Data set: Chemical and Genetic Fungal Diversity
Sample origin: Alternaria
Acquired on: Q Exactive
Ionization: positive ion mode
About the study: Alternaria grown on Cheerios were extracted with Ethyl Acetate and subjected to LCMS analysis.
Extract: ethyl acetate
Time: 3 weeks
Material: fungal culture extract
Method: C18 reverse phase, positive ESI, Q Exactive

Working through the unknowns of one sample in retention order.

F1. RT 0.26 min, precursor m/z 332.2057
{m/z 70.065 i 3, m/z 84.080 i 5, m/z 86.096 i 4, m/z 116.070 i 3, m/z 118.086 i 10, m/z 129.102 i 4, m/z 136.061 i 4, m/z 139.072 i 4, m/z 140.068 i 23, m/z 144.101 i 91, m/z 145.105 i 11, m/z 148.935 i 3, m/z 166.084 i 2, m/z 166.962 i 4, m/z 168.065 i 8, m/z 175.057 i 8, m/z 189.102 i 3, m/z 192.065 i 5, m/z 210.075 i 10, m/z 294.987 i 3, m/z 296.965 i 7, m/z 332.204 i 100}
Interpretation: Tentative composition C16H30NO6+. This scan alone may not settle the call.
Annotated peaks: 168.065: C8H10NO3+ | 332.204: C16H30NO6+ precursor

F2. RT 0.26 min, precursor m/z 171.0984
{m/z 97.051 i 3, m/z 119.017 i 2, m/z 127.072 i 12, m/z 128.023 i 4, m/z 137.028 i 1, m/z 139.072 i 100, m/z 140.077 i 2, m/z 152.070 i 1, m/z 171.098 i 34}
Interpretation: Likely 2-N-(methoxymethyl)-1,3,5-triazine-2,4,6-triamine, COCNc1nc(N)nc(N)n1 (C5H10N6O, [M+H]+).
Structure candidates for C5H10N6O [M+H]+, most likely first: 2-N-(methoxymethyl)-1,3,5-triazine-2,4,6-triamine, COCNc1nc(N)nc(N)n1 (72%) | other (28%)

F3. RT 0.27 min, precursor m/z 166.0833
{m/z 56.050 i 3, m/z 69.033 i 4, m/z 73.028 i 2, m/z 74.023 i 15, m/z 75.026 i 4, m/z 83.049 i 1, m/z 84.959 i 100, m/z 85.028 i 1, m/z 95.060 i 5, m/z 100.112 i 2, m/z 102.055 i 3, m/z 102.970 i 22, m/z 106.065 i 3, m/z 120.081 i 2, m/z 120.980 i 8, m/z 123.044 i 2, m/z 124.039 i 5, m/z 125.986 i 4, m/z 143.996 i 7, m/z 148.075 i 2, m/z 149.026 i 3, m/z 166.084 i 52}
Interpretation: Tentative composition C7H13NNaO2+. Another ion of the same compound would help confirm this. Some main peaks are unassigned, so the spectrum may be mixed.

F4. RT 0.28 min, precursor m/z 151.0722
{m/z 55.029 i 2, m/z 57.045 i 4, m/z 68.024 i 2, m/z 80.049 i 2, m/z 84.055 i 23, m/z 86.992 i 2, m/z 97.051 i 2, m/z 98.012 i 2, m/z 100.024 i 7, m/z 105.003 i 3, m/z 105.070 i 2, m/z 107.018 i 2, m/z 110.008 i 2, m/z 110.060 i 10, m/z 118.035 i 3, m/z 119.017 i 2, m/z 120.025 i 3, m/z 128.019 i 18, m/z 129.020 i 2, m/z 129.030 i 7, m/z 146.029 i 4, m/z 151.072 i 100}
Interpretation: Small ions: 110.060 C6H8NO+, 97.051 C3H5N4+, 84.055 C3H6N3+, 80.049 C5H6N+, 68.024 C2H2N3+, 57.045 C2H5N2+.

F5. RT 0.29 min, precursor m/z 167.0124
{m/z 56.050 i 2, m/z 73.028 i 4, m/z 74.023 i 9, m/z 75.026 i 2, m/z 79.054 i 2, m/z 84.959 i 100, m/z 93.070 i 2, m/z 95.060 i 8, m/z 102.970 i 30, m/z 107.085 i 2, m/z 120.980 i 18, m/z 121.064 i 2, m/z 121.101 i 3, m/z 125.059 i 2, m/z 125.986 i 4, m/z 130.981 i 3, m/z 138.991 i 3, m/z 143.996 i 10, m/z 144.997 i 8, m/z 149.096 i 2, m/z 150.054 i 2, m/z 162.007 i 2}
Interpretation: Reads as inorganic or metal-containing ion.

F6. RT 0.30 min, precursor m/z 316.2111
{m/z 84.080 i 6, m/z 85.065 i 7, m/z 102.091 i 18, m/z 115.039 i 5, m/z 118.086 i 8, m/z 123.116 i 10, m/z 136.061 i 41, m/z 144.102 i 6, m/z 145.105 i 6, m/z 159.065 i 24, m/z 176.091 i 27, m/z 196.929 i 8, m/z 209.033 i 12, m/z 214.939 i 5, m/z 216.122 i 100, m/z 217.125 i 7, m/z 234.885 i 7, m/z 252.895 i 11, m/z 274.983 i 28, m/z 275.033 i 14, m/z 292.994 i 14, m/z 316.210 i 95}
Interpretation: Likely formula C16H29NO5 ([M+H]+, ion C16H30NO5+).
Structure candidates for C16H29NO5 [M+H]+, most likely first: COC(=O)CCC(=O)OCCN1C(C)(C)CC(O)CC1(C)C (19%) | C=C(CC(=O)OC)OOCCN1C(C)(C)CC(O)CC1(C)C (11%) | COC(=O)CCC(=O)OCCN1C(C)(C)CCC(O)C1(C)C (5%) | other (65%)
Annotated peaks: 84.080: C5H10N+ | 85.065: C5H9O+ | 102.091: C5H12NO+ | 115.039: C5H7O3+ | 118.086: C5H12NO2+ | 144.102: C7H14NO2+ | 159.065: C7H11O4+ | 176.091: C7H14NO4+ | 216.122: C10H18NO4+ | 316.210: C16H30NO5+ precursor

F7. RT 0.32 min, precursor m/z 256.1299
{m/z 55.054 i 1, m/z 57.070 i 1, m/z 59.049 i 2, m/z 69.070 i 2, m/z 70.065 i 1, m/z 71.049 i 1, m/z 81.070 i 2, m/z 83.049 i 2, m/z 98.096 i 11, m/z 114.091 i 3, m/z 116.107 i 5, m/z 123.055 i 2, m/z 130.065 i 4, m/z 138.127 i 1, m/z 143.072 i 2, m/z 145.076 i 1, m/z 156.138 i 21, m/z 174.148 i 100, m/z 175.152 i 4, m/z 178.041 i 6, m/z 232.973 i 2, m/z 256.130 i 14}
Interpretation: Small ions: 174.148 C9H20NO2+, 156.138 C9H18NO+, 98.096 C6H12N+.

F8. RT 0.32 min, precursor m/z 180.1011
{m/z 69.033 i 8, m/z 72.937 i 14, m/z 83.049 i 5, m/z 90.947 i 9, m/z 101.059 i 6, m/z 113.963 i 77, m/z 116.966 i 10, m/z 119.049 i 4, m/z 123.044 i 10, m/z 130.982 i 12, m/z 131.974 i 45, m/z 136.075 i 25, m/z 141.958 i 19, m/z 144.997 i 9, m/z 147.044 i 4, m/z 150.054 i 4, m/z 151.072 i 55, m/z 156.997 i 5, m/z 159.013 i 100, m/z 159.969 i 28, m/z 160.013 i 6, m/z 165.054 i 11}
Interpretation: Tentative composition C10H14NO2+. Some main peaks are unassigned, so the spectrum may be mixed.

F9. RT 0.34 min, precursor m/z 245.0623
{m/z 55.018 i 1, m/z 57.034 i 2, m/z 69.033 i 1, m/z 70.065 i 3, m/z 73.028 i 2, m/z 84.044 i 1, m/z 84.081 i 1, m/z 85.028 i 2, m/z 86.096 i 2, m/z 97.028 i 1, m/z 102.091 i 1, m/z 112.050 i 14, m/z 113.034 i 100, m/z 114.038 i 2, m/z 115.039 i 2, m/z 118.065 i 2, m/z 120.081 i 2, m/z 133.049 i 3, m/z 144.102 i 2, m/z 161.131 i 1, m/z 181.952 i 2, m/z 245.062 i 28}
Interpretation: Ion formula C8H14NaO7+; adduct and structure open. Another ion of the same compound would help confirm this. Some main peaks are unassigned, so the spectrum may be mixed.

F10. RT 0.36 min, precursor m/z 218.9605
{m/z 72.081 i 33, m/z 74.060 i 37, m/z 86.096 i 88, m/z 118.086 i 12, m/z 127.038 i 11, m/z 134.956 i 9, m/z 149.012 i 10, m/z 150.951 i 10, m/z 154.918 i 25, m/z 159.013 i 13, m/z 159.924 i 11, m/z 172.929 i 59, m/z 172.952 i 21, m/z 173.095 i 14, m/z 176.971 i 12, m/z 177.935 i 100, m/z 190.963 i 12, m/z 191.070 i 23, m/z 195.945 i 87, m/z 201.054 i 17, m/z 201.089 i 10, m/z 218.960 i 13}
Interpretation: Probably not a sample metabolite as such: iron adduct ion, FeC5H8N2O2Cl+.

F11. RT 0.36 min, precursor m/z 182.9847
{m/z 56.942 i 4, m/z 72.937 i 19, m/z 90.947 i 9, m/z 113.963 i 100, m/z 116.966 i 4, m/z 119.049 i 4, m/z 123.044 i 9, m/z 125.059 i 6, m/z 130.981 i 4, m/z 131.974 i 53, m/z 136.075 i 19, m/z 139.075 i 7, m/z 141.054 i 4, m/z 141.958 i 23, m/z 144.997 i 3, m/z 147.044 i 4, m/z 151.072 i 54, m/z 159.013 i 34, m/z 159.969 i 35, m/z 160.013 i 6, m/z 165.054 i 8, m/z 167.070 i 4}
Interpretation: Probably not a sample metabolite as such: iron adduct ion, FeC5H7N2O2+. This scan alone may not settle the call.

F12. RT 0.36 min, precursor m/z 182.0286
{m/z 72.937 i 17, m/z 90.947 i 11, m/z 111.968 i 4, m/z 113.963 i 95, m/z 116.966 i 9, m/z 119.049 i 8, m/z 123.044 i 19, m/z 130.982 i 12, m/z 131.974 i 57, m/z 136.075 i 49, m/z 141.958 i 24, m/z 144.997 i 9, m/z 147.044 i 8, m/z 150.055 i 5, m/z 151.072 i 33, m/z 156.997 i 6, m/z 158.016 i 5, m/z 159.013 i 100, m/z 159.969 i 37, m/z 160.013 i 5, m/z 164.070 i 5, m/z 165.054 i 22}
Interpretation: No annotation.

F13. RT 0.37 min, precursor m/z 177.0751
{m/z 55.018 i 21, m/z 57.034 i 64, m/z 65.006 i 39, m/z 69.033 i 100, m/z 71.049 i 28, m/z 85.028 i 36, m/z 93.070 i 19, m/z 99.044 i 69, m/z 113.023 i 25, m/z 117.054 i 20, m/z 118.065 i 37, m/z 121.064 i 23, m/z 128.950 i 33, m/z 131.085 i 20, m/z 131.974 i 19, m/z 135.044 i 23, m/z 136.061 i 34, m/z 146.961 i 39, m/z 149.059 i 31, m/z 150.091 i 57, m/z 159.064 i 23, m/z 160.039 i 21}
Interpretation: Likely formula C7H12O5 ([M+H]+, ion C7H13O5+).

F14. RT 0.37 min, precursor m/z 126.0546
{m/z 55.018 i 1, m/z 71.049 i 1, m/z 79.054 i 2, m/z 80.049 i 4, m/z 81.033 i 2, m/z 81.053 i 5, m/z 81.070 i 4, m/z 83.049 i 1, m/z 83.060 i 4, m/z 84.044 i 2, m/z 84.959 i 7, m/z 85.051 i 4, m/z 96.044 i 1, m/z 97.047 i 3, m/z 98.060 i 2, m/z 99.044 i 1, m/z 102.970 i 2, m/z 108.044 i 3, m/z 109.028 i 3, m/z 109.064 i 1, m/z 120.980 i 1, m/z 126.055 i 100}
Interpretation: Likely formula C6H7NO2 ([M+H]+, ion C6H8NO2+).

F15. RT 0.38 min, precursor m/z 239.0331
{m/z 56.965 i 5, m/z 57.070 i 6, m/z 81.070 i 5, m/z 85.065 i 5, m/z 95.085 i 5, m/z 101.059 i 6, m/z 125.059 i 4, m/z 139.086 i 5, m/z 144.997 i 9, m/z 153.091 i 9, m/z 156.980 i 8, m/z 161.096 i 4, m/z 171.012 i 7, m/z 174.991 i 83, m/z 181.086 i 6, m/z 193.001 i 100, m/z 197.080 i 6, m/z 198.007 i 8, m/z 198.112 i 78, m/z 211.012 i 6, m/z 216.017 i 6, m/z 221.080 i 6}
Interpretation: Reads as metal adduct ion.

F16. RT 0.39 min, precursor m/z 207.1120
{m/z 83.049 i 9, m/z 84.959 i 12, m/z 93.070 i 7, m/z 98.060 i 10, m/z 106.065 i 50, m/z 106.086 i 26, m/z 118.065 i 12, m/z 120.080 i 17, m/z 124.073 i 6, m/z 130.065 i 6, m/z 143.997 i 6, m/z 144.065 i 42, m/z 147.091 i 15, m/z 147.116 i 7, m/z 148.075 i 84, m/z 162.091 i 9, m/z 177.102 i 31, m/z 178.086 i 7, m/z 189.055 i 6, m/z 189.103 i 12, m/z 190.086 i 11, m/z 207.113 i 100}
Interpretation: Tentative composition C11H15N2O2+.
Annotated peaks: 83.049: C5H7O+ | 93.070: C7H9+ | 98.060: C5H8NO+ | 106.065: C7H8N+ | 118.065: C8H8N+ (loss of C3H7NO2) | 120.080: C8H10N+ (loss of C3H5NO2) | 130.065: C9H8N+ (loss of C2H7NO2) | 147.091: C9H11N2+ (loss of C2H4O2) | 148.075: C9H10NO+ (loss of C2H5NO) | 162.091: C10H12NO+ (loss of CH3NO) | 177.102: C10H13N2O+ (loss of CH2O) | 178.086: C10H12NO2+ (loss of CH3N) | 190.086: C11H12NO2+ (loss of NH3) | 207.113: C11H15N2O2+ precursor

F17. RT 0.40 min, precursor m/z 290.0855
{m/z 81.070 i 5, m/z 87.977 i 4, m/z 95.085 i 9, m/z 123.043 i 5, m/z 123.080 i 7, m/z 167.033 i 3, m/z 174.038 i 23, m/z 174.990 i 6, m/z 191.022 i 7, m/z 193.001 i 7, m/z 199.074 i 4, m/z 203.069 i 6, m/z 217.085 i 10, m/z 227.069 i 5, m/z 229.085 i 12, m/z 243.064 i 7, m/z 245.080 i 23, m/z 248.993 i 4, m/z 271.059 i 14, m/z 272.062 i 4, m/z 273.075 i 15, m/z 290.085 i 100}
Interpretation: Reads as metal adduct ion.

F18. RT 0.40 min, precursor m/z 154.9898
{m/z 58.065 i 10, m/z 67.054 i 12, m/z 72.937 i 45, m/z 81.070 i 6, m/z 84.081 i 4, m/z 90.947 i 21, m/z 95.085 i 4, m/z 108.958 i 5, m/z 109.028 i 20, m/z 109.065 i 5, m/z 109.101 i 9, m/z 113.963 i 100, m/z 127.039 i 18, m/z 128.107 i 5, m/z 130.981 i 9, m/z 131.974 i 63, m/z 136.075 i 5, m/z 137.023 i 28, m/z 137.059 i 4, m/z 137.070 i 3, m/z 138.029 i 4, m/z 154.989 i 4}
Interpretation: Probably not a sample metabolite as such: iron adduct ion, FeC4H7N2O+.

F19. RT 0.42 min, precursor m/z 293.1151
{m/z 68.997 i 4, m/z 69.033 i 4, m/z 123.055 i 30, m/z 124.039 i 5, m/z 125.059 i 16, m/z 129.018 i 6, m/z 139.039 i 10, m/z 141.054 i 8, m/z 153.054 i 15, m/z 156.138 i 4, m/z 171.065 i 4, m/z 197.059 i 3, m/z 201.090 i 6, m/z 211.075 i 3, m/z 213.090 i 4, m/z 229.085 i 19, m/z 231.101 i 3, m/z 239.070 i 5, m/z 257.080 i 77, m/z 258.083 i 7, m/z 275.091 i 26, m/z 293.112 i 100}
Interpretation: Probably not a sample metabolite as such: calcium adduct ion, CaC10H23NO6+.

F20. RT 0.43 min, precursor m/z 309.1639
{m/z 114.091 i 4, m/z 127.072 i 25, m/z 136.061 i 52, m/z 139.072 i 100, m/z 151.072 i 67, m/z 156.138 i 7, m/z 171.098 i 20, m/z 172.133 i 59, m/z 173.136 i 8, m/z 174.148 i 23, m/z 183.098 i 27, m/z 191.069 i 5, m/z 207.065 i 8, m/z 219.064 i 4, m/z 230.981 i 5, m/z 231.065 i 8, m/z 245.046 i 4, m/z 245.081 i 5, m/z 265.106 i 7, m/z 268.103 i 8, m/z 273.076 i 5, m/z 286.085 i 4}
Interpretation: Small ions: 174.148 C9H20NO2+, 172.133 C9H18NO2+, 156.138 C9H18NO+.

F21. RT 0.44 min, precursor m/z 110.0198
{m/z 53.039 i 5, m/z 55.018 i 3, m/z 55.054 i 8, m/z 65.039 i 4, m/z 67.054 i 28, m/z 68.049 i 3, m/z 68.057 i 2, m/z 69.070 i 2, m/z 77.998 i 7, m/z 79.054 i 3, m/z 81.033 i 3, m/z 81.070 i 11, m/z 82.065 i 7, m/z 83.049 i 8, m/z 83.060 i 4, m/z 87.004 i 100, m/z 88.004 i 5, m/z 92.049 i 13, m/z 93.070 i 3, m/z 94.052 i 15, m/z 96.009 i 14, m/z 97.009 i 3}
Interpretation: No annotation.

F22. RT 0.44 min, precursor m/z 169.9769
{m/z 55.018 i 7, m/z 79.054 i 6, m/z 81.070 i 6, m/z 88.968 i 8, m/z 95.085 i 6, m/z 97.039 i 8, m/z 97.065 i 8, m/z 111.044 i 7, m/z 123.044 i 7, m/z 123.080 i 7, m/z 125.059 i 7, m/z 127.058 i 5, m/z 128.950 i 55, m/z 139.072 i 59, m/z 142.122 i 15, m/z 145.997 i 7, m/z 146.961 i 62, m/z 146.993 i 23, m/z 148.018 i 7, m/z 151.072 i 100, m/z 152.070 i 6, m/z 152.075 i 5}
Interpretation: Probably not a sample metabolite as such: iron adduct ion, FeC4H6N2O2+. This scan alone may not settle the call.
